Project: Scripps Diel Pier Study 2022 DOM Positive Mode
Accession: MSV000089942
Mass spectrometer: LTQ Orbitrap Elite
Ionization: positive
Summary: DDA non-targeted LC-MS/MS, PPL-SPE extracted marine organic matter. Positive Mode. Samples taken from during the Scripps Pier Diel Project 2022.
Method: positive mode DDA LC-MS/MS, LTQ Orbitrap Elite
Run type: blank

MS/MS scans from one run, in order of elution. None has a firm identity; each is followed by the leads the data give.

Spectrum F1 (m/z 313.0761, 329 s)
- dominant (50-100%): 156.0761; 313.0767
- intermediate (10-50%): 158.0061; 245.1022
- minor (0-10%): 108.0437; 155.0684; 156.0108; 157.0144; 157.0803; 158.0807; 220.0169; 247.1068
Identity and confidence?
Low-mass fragments fit 158.0807 C7H12NO3+, 156.0761 C6H10N3O2+, 108.0437 C6H6NO+. Tentative formulas, best first: C12H14FN4O3S+ (score 0.21, explains 84%). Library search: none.

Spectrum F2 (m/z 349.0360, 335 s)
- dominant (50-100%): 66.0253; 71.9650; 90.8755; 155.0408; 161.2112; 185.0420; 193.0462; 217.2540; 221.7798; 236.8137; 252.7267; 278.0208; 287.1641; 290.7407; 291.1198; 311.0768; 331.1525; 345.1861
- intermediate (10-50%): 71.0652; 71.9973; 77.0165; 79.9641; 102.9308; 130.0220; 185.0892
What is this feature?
The ion is C12H14KN4O4S+. Another ion of the same compound would help confirm this.

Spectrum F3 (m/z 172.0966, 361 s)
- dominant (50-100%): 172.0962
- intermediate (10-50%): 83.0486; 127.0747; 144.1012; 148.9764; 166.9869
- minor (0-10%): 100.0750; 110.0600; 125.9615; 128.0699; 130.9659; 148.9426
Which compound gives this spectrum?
Best ion formula, uncertain: C8H14NO3+.
Peak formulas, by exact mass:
- 172.0962 C8H14NO3+ (precursor)
- 144.1012 C7H14NO2+ (loss of CO)
- 128.0699 C6H10NO2+ (loss of C2H4O)
- 127.0747 C7H11O2+ (loss of CH3NO)
- 100.0750 C5H10NO+ (loss of C3H4O2)
- 83.0486 C5H7O+ (loss of C3H7NO2)
Chance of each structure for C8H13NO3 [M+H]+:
- 1,4-dioxa-8-azaspiro[4.5]decane-8-carbaldehyde, O=CN1CCC2(CC1)OCCO2, p=0.30
- something else, p=0.70
